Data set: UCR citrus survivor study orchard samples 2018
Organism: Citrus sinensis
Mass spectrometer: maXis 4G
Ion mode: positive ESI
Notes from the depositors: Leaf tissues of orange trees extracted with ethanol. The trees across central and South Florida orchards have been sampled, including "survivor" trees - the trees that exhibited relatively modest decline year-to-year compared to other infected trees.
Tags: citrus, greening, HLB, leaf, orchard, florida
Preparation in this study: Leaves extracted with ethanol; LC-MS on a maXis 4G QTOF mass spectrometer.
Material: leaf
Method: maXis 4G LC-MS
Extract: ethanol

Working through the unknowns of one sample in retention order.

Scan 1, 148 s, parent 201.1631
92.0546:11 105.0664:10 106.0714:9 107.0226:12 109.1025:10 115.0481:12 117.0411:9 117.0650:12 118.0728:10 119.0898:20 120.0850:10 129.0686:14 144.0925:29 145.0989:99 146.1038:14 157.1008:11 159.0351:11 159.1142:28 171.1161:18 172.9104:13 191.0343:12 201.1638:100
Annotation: Composition C15H21+; not identified further. Some main peaks are unassigned, so the spectrum may be mixed.

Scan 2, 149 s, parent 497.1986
125.0930:1[C6H14NaO+] 133.0640:2[C9H9O+] 177.0522:1[C8H10NaO3+] 192.0628:2 203.0707:4 209.1540:4 249.1412:2 251.0730:1[C7H16NaO8+] 259.0991:1 267.0958:3 285.2079:1 329.1352:2[C17H22NaO5+] 376.1478:2 409.1752:1 411.1952:9[C19H32NaO8+ loss of C3H2O3] 412.2126:2 433.1440:5 453.2077:24[C21H34NaO9+ loss of CO2] 454.2130:5 455.2147:2 495.1535:5 497.1981:100[precursor]
Annotation: Best ion formula, uncertain: C22H34NaO11+.

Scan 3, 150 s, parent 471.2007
85.0274:9[C4H5O2+] 107.0846:10[C8H11+] 121.0633:6[C8H9O+] 121.0993:11 123.0810:11 127.0380:10[C6H7O3+] 133.0992:13 137.0938:7 149.0954:24[C10H13O+] 149.1320:10[C11H17+] 161.0592:27[C10H9O2+] 163.1463:8 173.1324:10[C13H17+] 191.1427:23[C13H19O+] 207.1376:7[C13H19O2+] 209.1528:100[C13H21O2+] 227.1645:16 229.0842:11[C14H13O3+] 425.1963:48 426.2073:8 427.2101:9[C25H31O6+ loss of CO2] 471.2003:56[precursor]
Annotation: [M+H]+ of C26H30O8; best candidate, uncertain: Limonin, CC1(C)OC2CC(=O)OCC23C1CC(=O)C1(C)C3CCC2(C)C(c3ccoc3)OC(=O)C3OC321.
Ranked candidates for C26H30O8 [M+H]+: Limonin, CC1(C)OC2CC(=O)OCC23C1CC(=O)C1(C)C3CCC2(C)C(c3ccoc3)OC(=O)C3OC321: 0.51; CC1(C)OC2CCC(=O)OC23C1CC(=O)C1(C)C3CCC2(C)C(c3ccoc3)OC(=O)C3OC321: 0.07; CC1(C)OC2CC(=O)OCC23C1CC(=O)C1(C)C3CCC2(C)C(c3ccco3)OC(=O)C3OC321: 0.04; other: 0.38

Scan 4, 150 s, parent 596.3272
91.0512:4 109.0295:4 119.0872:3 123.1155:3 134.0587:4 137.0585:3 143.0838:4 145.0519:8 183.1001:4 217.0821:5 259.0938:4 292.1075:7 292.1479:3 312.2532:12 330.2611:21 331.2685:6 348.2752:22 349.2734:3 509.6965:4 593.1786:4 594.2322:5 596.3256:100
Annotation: Best ion formula, uncertain: C27H50NO13+. This scan alone may not settle the call.

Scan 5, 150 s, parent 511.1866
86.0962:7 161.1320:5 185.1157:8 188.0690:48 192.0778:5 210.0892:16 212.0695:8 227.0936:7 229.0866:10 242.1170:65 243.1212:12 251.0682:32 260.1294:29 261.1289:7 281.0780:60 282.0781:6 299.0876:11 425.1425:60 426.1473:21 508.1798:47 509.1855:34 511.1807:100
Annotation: Small ions: 161.1320 C12H17+, 86.0962 C5H12N+. No formula scored well. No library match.

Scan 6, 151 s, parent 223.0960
85.0631:5 105.0314:17 106.0347:3 121.0277:100[C7H5O2+] 122.0317:13 123.0344:3 128.0118:2 151.0396:4 154.0888:3 163.0775:3 165.0568:2 189.0605:4 190.0242:2 208.0473:2 210.0732:3 223.0938:31[precursor]
Annotation: C12H15O4+; most likely C12H14O4 as [M+H]+. No structure assigned. Likely class: Benzene and substituted derivatives. This scan alone may not settle the call.

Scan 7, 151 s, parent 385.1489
81.0311:4 85.0272:4[C4H5O2+] 85.0642:5[C5H9O+] 121.0283:77[C7H5O2+] 127.0400:4 134.0585:12 140.0438:3 144.0993:3 161.0952:6[C11H13O+] 163.0386:4[C9H7O3+] 179.0684:5 197.0762:4 205.0868:6 223.0959:100[C12H15O4+] 224.0977:12 241.1074:4 243.0633:3 265.0747:3 367.1408:16 368.1421:8 383.2069:5 385.1483:26[precursor]
Annotation: Best ion formula, uncertain: C18H25O9+. This scan alone may not settle the call.

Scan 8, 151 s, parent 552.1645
162.0205:5 175.0395:16 179.0500:13[C8H9N3S+•] 187.0389:14[C11H7O3+] 203.0692:100[C12H11O3+] 204.0725:12 205.0780:4 213.0903:10 218.0809:3 229.0881:3 233.0566:7 245.0817:23 259.0975:3 292.0589:3 308.0923:12[C15H18NO4S+] 320.0944:5[C16H18NO4S+] 327.1613:4 362.1296:3 423.1224:29[C22H21N3O4S+•] 424.1275:9 477.1327:12[C22H25N2O8S+ loss of C2H5NO2] 552.1660:22[precursor]
Annotation: C24H30N3O10S+; most likely C24H29N3O10S as [M+H]+. No structure assigned. Likely class: Carboxylic acids and derivatives.
Ranked candidates for C24H29N3O10S [M+H]+: CC1(C)Oc2ccc3ccc(=O)oc3c2C(SCC(NC(=O)CCC(N)C(=O)O)C(=O)NCC(=O)O)C1O (in silico): 0.16; other: 0.84
